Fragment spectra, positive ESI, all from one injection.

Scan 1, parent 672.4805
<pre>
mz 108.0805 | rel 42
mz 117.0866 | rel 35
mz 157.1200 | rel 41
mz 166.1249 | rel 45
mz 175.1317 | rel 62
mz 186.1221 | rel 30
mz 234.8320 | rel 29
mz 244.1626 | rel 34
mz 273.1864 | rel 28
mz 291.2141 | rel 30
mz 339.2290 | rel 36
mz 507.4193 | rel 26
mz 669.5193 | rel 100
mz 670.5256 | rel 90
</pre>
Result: Fragments with one fitting formula: 108.0805 C7H10N+. Observed at 380 s.

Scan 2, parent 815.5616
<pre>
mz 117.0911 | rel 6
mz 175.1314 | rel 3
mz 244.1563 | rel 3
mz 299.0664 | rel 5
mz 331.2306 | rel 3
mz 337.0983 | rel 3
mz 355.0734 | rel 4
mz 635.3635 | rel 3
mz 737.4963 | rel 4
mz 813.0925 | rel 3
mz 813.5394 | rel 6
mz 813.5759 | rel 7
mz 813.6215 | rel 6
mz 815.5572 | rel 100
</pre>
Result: Tentative composition C46H81NaO8P+. This ion alone may not settle the call. Observed at 381 s.

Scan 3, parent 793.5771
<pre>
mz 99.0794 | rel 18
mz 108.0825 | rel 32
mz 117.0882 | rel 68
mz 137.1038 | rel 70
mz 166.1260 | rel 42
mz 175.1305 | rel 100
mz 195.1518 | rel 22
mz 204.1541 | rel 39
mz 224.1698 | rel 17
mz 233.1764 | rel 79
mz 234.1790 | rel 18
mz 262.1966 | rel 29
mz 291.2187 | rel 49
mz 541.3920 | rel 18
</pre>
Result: Tentative composition C46H82O8P+. This ion alone may not settle the call. Observed at 382 s.

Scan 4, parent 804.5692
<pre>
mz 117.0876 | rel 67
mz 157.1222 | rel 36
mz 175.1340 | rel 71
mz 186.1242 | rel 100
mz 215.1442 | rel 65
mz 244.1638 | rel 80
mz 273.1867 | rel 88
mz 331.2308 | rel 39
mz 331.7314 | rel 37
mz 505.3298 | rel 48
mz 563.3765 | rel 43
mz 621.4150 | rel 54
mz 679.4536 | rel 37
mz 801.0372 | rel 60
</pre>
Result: Tentative composition C45H79N3O7P+. This ion alone may not settle the call. Confidence 0.53. Observed at 382 s.
Assigned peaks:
- m/z 563.3765 C28H56N2O7P+
- m/z 244.1638 C11H22N3O3+
- m/z 215.1442 C15H19O+
- m/z 157.1222 C9H17O2+

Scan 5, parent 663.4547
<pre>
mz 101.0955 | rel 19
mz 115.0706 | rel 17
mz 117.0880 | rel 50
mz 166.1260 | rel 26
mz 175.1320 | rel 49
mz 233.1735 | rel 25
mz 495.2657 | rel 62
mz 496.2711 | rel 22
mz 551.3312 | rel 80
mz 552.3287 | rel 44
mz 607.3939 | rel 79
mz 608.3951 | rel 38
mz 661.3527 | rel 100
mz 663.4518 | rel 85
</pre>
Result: Composition C42H64O4P+; not identified further. Class: Organic phosphoric acids and derivatives. Confidence 0.98. Observed at 382 s.
Assigned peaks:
- m/z 663.4518 C42H64O4P+ (precursor)
- m/z 607.3939 C38H56O4P+
- m/z 551.3312 C34H48O4P+
- m/z 495.2657 C30H40O4P+
- m/z 101.0955 C6H13O+

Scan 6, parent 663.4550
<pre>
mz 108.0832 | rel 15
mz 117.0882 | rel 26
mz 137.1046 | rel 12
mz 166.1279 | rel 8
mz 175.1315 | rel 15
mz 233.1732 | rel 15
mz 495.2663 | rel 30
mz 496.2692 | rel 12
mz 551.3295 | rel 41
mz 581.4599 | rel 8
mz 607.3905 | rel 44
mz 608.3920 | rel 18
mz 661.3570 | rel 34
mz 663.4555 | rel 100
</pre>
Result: [M+H]+ of C42H63O4P; best candidate, uncertain: Tris(2,4-di-tert-butylphenyl)phosphate, CC(C)(C)c1ccc(OP(=O)(Oc2ccc(C(C)(C)C)cc2C(C)(C)C)Oc2ccc(C(C)(C)C)cc2C(C)(C)C)c(C(C)(C)C)c1. Observed at 383 s.

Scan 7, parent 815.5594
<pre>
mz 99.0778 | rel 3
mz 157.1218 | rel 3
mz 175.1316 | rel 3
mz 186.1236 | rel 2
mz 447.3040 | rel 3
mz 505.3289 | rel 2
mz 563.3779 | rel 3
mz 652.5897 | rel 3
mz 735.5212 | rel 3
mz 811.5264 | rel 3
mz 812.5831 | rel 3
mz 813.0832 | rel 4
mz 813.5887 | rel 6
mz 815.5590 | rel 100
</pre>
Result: Tentative composition C46H81NaO8P+. This ion alone may not settle the call. Observed at 383 s.

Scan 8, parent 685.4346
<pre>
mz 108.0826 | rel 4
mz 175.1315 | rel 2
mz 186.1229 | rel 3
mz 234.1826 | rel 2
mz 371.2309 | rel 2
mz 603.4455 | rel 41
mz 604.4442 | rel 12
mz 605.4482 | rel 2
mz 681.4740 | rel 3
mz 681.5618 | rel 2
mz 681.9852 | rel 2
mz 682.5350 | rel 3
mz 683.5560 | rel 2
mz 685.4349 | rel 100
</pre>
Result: Tentatively Tris(2,4-di-tert-butylphenyl)phosphate, CC(C)(C)c1ccc(OP(=O)(Oc2ccc(C(C)(C)C)cc2C(C)(C)C)Oc2ccc(C(C)(C)C)cc2C(C)(C)C)c(C(C)(C)C)c1 or a related isomer (C42H63O4P, [M+Na]+). This ion alone may not settle the call. Confidence 0.53. Observed at 384 s.
Assigned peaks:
- m/z 685.4349 C42H63NaO4P+ (precursor)
- m/z 603.4455 C42H60NaO+

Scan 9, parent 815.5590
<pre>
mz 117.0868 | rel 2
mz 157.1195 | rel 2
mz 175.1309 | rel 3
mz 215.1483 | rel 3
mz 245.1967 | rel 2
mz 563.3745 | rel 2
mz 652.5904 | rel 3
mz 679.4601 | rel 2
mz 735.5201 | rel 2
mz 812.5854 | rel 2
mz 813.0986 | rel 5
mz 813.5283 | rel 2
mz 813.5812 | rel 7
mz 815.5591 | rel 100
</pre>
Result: Tentative composition C46H81NaO8P+. This ion alone may not settle the call. Observed at 384 s.

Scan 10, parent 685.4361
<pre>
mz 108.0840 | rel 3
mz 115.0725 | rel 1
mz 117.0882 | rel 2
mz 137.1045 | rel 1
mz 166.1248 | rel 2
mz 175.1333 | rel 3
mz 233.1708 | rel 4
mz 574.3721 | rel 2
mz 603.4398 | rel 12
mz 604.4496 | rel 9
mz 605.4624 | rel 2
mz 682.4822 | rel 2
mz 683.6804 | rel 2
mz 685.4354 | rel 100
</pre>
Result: Composition C42H63NaO4P+; not identified further. This ion alone may not settle the call. Observed at 385 s.

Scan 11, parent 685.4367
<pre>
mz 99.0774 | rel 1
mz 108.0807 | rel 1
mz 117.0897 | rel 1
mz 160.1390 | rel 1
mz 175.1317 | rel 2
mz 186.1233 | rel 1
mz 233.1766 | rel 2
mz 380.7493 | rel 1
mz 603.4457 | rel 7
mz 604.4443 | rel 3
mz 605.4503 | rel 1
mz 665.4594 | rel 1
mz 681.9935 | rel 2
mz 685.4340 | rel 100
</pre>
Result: Composition C42H63NaO4P+; not identified further. This ion alone may not settle the call. Observed at 385 s.

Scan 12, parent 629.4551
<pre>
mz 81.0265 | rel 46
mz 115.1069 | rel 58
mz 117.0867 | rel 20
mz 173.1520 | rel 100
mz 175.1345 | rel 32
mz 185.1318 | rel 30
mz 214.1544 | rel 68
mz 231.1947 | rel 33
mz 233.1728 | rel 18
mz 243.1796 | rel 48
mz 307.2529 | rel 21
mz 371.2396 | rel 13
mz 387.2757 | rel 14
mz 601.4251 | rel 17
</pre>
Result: Mass differences fit C2H4 to 601.4251. Observed at 386 s.

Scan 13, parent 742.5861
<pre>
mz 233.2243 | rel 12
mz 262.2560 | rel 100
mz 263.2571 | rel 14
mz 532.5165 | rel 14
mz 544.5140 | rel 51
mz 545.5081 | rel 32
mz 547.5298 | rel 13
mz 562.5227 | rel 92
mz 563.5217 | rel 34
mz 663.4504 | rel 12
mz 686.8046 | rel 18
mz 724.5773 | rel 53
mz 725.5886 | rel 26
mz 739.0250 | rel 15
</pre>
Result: Tentative composition C42H80NO9+. Confidence 0.74. Observed at 388 s.
Assigned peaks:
- m/z 563.5217 C40H67O+
- m/z 562.5227 C36H68NO3+
- m/z 233.2243 C17H29+

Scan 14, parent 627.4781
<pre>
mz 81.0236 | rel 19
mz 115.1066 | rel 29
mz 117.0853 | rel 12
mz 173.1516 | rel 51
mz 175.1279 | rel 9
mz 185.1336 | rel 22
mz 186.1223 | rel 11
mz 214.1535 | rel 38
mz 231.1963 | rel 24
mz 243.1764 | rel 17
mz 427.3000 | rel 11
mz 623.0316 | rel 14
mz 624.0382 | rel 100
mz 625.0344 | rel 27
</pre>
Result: Unassigned. Observed at 389 s.

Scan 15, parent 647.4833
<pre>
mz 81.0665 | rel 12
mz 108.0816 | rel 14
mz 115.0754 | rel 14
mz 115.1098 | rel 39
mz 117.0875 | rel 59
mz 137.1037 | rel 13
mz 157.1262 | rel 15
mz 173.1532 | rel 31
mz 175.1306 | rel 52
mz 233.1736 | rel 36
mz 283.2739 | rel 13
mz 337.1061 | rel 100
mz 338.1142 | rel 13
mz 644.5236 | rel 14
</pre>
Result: Fragments with one fitting formula: 108.0816 C7H10N+. Observed at 395 s.

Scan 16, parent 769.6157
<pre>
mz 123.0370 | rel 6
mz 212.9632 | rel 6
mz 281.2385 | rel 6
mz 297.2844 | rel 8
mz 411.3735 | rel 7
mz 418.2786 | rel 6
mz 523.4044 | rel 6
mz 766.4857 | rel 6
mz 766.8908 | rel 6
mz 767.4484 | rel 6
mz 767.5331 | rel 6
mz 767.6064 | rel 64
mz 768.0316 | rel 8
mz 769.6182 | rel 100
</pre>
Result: Not annotated. Observed at 399 s.

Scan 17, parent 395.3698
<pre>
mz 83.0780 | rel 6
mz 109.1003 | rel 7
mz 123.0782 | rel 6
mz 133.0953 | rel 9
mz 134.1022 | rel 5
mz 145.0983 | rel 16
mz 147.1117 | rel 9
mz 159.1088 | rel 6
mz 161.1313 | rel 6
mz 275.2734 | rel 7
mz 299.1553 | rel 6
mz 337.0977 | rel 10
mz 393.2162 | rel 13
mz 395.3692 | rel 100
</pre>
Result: Tentative composition C29H47+. This scan alone may not settle the call. Observed at 402 s.

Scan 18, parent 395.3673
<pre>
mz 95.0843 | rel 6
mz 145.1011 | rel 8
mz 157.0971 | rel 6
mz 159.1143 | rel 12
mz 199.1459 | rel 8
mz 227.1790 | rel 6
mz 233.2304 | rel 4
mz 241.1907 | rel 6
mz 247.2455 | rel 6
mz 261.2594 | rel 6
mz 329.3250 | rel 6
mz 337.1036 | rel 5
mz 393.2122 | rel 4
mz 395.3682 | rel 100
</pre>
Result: Tentative composition C29H47+. This scan alone may not settle the call. Observed at 403 s.

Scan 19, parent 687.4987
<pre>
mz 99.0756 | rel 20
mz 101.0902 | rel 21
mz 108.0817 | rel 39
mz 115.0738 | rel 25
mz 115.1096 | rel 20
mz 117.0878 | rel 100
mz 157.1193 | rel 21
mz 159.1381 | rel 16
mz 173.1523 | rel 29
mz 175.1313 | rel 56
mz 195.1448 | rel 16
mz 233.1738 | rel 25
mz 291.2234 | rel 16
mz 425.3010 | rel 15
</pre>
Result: Fragments with one fitting formula: 108.0817 C7H10N+. Observed at 405 s.

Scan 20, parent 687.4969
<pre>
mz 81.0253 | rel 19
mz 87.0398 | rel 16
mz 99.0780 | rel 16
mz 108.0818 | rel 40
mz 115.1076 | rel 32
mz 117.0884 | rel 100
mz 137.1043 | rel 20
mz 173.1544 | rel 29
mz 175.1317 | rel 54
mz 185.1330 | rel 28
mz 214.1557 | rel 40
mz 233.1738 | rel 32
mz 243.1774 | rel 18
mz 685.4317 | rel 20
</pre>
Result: Fragments with one fitting formula: 173.1544 C10H21O2+, 108.0818 C7H10N+. Observed at 406 s.

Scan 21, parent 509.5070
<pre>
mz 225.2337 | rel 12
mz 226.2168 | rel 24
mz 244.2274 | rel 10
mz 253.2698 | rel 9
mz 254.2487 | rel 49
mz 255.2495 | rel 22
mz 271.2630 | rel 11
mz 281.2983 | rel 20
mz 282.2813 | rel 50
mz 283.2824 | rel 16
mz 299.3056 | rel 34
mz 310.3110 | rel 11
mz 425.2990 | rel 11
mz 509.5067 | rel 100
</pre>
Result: Composition C32H65N2O2+; not identified further. This scan alone may not settle the call. Observed at 422 s.

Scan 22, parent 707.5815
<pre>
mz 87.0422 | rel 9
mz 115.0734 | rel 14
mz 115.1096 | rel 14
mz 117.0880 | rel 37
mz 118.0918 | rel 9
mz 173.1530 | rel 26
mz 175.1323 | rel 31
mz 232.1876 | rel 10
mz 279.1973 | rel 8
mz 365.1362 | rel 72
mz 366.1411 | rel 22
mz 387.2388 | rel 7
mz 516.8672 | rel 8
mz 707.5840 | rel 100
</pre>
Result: Fragments with one fitting formula: 87.0422 C4H7O2+. Observed at 424 s.

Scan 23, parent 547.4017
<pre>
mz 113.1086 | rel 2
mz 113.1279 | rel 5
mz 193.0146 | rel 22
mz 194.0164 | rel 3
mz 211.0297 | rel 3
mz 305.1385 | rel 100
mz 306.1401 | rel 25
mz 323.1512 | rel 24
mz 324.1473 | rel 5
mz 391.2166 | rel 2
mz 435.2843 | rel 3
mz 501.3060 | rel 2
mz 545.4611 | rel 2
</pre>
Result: Tentatively Tris(2-ethylhexyl)trimellitate, CCCCC(CC)COC(=O)c1ccc(C(=O)OCC(CC)CCCC)c(C(=O)OCC(CC)CCCC)c1 or a related isomer (C33H54O6, [M+H]+). This scan alone may not settle the call. Confidence 0.52. Observed at 431 s.
Ranked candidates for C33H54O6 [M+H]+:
- Tris(2-ethylhexyl)trimellitate, CCCCC(CC)COC(=O)c1ccc(C(=O)OCC(CC)CCCC)c(C(=O)OCC(CC)CCCC)c1 0.37
- trioctyl benzene-1,2,4-tricarboxylate, CCCCCCCCOC(=O)c1ccc(C(=O)OCCCCCCCC)c(C(=O)OCCCCCCCC)c1 0.19
- tris(2-methylheptyl) benzene-1,2,4-tricarboxylate, CCCCCC(C)COC(=O)c1ccc(C(=O)OCC(C)CCCCC)c(C(=O)OCC(C)CCCCC)c1 0.08
- CCCCCC(C)COC(=O)c1ccc(C(=O)OCCC(C)CCCC)c(C(=O)OCCCCC(C)CC)c1 0.03
- none of these 0.33
Assigned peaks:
- m/z 305.1385 C17H21O5+

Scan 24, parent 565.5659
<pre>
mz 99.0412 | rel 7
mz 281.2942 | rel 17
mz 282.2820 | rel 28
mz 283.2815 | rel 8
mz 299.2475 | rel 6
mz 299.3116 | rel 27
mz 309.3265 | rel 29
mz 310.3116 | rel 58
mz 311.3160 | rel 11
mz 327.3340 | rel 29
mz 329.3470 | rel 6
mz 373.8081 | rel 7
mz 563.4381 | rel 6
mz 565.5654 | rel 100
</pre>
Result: Tentatively N-[2-(hexadecanoylamino)ethyl]octadecanamide, CCCCCCCCCCCCCCCCCC(=O)NCCNC(=O)CCCCCCCCCCCCCCC or a related isomer (C36H72N2O2, [M+H]+). This scan alone may not settle the call. Confidence 0.69. Observed at 438 s.
Ranked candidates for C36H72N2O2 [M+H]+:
- N-[2-(hexadecanoylamino)ethyl]octadecanamide, CCCCCCCCCCCCCCCCCC(=O)NCCNC(=O)CCCCCCCCCCCCCCC 0.69
- none of these 0.31
Assigned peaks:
- m/z 565.5654 C36H73N2O2+ (precursor)
- m/z 327.3340 C20H43N2O+
- m/z 310.3116 C20H40NO+
- m/z 309.3265 C20H41N2+
- m/z 281.2942 C18H37N2+

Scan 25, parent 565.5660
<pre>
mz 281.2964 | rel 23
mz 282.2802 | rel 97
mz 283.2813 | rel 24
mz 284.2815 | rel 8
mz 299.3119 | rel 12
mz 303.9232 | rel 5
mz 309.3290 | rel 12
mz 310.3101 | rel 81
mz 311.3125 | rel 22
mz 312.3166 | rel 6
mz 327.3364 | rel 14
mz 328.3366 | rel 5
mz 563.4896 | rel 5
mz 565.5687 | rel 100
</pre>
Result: [M+H]+ of C36H72N2O2; probably N-[2-(hexadecanoylamino)ethyl]octadecanamide, CCCCCCCCCCCCCCCCCC(=O)NCCNC(=O)CCCCCCCCCCCCCCC or a near isomer. Class: Fatty Acyls. This scan alone may not settle the call. Confidence 0.74. Observed at 440 s.
Ranked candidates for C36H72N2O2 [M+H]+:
- N-[2-(hexadecanoylamino)ethyl]octadecanamide, CCCCCCCCCCCCCCCCCC(=O)NCCNC(=O)CCCCCCCCCCCCCCC 0.74
- none of these 0.26
Assigned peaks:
- m/z 565.5687 C36H73N2O2+ (precursor)
- m/z 327.3364 C20H43N2O+
- m/z 310.3101 C20H40NO+
- m/z 282.2802 C18H36NO+
- m/z 281.2964 C18H37N2+

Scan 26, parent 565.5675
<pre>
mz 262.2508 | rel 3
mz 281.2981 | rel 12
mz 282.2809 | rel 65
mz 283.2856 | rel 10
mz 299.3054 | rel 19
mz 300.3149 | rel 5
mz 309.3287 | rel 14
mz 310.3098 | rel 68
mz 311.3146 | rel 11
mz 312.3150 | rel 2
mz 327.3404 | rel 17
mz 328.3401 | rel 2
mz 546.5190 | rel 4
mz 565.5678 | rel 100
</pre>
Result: Composition C36H73N2O2+; not identified further. This scan alone may not settle the call. Observed at 440 s.

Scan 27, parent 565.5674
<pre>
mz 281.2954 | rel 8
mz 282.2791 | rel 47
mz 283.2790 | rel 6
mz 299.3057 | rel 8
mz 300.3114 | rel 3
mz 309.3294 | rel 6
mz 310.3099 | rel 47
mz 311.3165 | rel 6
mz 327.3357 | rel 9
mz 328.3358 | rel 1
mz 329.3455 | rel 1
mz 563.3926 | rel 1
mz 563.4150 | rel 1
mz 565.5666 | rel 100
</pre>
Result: [M+H]+ of C36H72N2O2; probably N-[2-(hexadecanoylamino)ethyl]octadecanamide, CCCCCCCCCCCCCCCCCC(=O)NCCNC(=O)CCCCCCCCCCCCCCC or a near isomer. Confidence 0.72. Observed at 441 s.
Ranked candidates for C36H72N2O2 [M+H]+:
- N-[2-(hexadecanoylamino)ethyl]octadecanamide, CCCCCCCCCCCCCCCCCC(=O)NCCNC(=O)CCCCCCCCCCCCCCC 0.72
- none of these 0.28
Assigned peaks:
- m/z 565.5666 C36H73N2O2+ (precursor)
- m/z 327.3357 C20H43N2O+
- m/z 310.3099 C20H40NO+
- m/z 299.3057 C18H39N2O+
- m/z 282.2791 C18H36NO+
- m/z 281.2954 C18H37N2+

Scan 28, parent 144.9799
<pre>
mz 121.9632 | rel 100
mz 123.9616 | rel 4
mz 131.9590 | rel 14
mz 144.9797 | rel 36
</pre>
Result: Likely inorganic or metal-containing ion. This scan alone may not settle the call. Confidence 0.70. Observed at 447 s.

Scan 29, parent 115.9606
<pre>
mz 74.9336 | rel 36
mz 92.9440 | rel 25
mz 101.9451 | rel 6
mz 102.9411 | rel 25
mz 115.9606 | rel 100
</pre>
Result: Likely inorganic or metal-containing ion. Confidence 0.80. Observed at 447 s.

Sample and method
Organism: Homo sapiens
Acquired on: maXis
Clinical group: healthy
Material: skin
Dataset: DrugMetabolism
MassIVE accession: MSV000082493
